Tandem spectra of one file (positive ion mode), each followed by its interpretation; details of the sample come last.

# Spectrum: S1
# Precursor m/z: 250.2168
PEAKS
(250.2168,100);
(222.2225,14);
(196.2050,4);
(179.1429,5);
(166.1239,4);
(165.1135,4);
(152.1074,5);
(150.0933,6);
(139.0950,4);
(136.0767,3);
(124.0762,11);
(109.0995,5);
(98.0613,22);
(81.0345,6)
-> Mass differences fit CO to 222.2225. By mass alone: 152.1074 C9H14NO+, 124.0762 C7H10NO+. It comes off at 7.5 min.

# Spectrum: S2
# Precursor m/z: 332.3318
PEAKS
(332.3310,83) (C23H42N+ precursor);
(241.2711,19);
(240.2690,100) (C16H34N+ (C7H8 lost));
(149.0602,4);
(119.0858,11) (C9H11+);
(92.0580,5);
(91.0553,61)
-> Tentative composition C23H42N+. The call may need more than this one scan. Estimated probability 0.62. It comes off at 7.6 min.
Possible structures for C23H42N [M]+ (probability): Benzyl-dimethyl-tetradecylammonium, CCCCCCCCCCCCCC[N+](C)(C)Cc1ccccc1, p=0.50 | none of these, p=0.50

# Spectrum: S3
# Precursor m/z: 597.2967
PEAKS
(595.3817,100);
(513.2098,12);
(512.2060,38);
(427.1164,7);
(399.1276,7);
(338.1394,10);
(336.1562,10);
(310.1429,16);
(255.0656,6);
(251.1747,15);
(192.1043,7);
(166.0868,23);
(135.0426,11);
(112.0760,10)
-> Ion C36H41N2O6+, likely [M+H]+ of C36H40N2O6; structure open. It comes off at 7.6 min.

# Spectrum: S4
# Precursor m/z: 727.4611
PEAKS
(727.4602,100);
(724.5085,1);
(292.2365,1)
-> Composition C37H68NaO12+; not identified further. Another ion of the same compound would help confirm this. It comes off at 7.6 min.

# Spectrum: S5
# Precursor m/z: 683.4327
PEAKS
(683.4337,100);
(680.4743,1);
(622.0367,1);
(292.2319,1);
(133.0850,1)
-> Tentative composition C35H64NaO11+. Another ion of the same compound would help confirm this. It comes off at 7.6 min.

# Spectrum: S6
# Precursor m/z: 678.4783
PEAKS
(678.4731,43) (C35H68NO11+ precursor);
(662.4548,27);
(661.4600,37);
(535.3134,11) (C26H47O11+ (C9H21N lost));
(335.2629,17);
(292.2375,28);
(291.2317,94) (C19H31O2+);
(248.2081,14);
(247.2054,100) (C17H27O+);
(177.1126,38) (C8H17O4+);
(165.0905,27) (C10H13O2+);
(133.0858,88) (C6H13O3+);
(121.0657,22) (C8H9O+);
(89.0604,35) (C4H9O2+)
-> Tentatively CCCCCCCCCc1ccc(OCCOCCOCCOCCOCCOCCOCCOCCOCCOCCO)cc1 or a related isomer (C35H64O11, [M+NH4]+). Estimated probability 0.51. It comes off at 7.6 min.
Possible structures for C35H64O11 [M+NH4]+ (probability): CCCCCCCCCc1ccc(OCCOCCOCCOCCOCCOCCOCCOCCOCCOCCO)cc1, p=0.27 | CCCCCCC(C)(C)c1ccc(OCCOCCOCCOCCOCCOCCOCCOCCOCCOCCO)cc1, p=0.16 | CC(C)CC(C)CC(C)c1ccc(OCCOCCOCCOCCOCCOCCOCCOCCOCCOCCO)cc1, p=0.04 | none of these, p=0.53

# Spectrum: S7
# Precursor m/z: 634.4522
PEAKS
(634.4443,34);
(617.4308,26);
(492.3804,22);
(491.3745,59) (C30H51O5+ (C3H13NO5 lost));
(491.2931,18);
(292.2375,17);
(291.2313,100) (C19H31O2+);
(248.2097,18);
(247.2053,66) (C17H27O+);
(177.1135,29);
(165.0903,24) (C10H13O2+);
(133.0850,71) (C6H13O3+);
(109.1019,15) (C8H13+);
(89.0601,24) (C4H9O2+)
-> Tentatively Nonoxynol-9, CCCCCCCCCc1ccc(OCCOCCOCCOCCOCCOCCOCCOCCOCCO)cc1 or a related isomer (C33H60O10, [M+NH4]+). The call may need more than this one scan. Estimated probability 0.58. It comes off at 7.7 min.
Possible structures for C33H60O10 [M+NH4]+ (probability): Nonoxynol-9, CCCCCCCCCc1ccc(OCCOCCOCCOCCOCCOCCOCCOCCOCCO)cc1, p=0.31 | none of these, p=0.69

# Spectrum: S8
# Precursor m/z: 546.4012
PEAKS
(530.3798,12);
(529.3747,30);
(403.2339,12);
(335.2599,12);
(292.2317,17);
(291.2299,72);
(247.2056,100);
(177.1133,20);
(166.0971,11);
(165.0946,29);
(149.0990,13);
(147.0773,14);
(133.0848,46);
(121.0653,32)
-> Mass differences fit NH3 to 529.3747. By mass alone: 121.0653 C8H9O+. It comes off at 7.7 min.

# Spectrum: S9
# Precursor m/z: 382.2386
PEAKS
(382.2379,100) (C24H32NO3+ precursor);
(354.2421,3);
(311.1628,3);
(283.1677,7);
(188.0833,3);
(187.0760,4) (C12H11O2+ (C12H21NO lost));
(161.0609,7);
(149.0596,3);
(136.0463,5);
(135.0437,77) (C8H7O2+);
(133.0652,3);
(131.0486,14) (C9H7O+);
(103.0546,3) (C8H7+);
(98.0600,8) (C5H8NO+)
-> Tentatively O=C(C=CC=CCCCCCCC=Cc1ccc2c(c1)OCO2)N1CCCC1 or a related isomer (C24H31NO3, [M+H]+). Estimated probability 0.60. It comes off at 7.9 min.
Possible structures for C24H31NO3 [M+H]+ (probability): O=C(C=CC=CCCCCCCC=Cc1ccc2c(c1)OCO2)N1CCCC1, p=0.60 | CC(C)CNC(=O)C=CC=CCCCCC=CC=Cc1ccc2c(c1)OCO2 (in silico), p=0.03 | none of these, p=0.37

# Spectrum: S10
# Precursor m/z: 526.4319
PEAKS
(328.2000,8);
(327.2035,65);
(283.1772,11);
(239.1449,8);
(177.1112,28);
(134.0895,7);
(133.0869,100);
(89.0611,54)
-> Tentative composition C27H60NO8+. The call may need more than this one scan. It comes off at 8.2 min.

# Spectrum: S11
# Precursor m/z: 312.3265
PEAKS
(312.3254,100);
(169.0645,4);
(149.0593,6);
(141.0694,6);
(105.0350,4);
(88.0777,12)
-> Composition C20H42NO+; not identified further. A better scan would help confirm this. It comes off at 9.4 min.

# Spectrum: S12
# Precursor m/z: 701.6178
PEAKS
(699.9772,9);
(699.4756,13);
(698.9710,5);
(698.4694,8);
(666.6031,14);
(665.5973,42) (C44H77N2O2+ (2 H2O lost));
(402.3557,15);
(401.3532,61) (C26H45N2O+);
(386.3355,5);
(385.3295,28);
(384.3258,100) (C26H42NO+);
(355.3008,9) (C25H39O+);
(131.0847,7) (C10H11+);
(105.0693,5) (C8H9+)
-> Tentative composition C44H81N2O4+. Estimated probability 0.67. It comes off at 9.6 min.
Possible structures for C44H80N2O4 [M+H]+ (probability): CCCCCCC(O)CCCCCCCCCCC(=O)NCc1cccc(CNC(=O)CCCCCCCCCCC(O)CCCCCC)c1, p=0.28 | CCCCCCC(O)CCCCCCCCCCC(=O)NCc1ccc(CNC(=O)CCCCCCCCCCC(O)CCCCCC)cc1, p=0.17 | CCCCCCCC(O)CCCCCCCCCC(=O)NCc1cccc(CNC(=O)CCCCCCCCCC(O)CCCCCCC)c1, p=0.03 | none of these, p=0.52

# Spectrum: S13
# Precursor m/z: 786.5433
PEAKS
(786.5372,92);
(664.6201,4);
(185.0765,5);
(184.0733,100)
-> Tentative composition C44H78NNaO7P+. Another ion of the same compound would help confirm this. Estimated probability 0.53. It comes off at 10.1 min.

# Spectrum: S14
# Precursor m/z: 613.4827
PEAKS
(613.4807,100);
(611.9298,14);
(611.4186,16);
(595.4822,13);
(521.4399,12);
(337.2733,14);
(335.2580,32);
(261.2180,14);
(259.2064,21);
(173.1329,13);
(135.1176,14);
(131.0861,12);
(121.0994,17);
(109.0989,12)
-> Composition C39H65O5+; not identified further. A better scan would help confirm this. It comes off at 10.2 min.

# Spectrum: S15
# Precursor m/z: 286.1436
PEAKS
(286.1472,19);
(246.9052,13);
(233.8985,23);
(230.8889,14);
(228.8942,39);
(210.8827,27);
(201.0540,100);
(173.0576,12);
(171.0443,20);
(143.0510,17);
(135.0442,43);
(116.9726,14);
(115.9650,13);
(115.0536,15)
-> Composition C17H20NO3+; not identified further. Much of the strong signal is not assigned to this ion. It comes off at 10.8 min.

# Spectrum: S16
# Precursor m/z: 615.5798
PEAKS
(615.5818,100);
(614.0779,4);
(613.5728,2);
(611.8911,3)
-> Composition C38H76N2NaO2+; not identified further. Another ion of the same compound would help confirm this. It comes off at 11.8 min.

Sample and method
Source given for the study: food metagenome
Acquired on: maXis
Preparation in this study: Standard ethanol extraction; C18 reversed-phase UHPLC; Bruker maXis Impact Q-TOF, positive polarity LC-MS/MS.
Study design: Global FoodOmics survey of metabolites in many fruits and vegetables, extracted with ethanol. Each run is a different food item, with no experimental treatment groups, plus blanks and a standard mix.
Method: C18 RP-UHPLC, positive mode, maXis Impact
Extract: ethanol
Project: GFOP - Food - Plate12 fruit vegetable
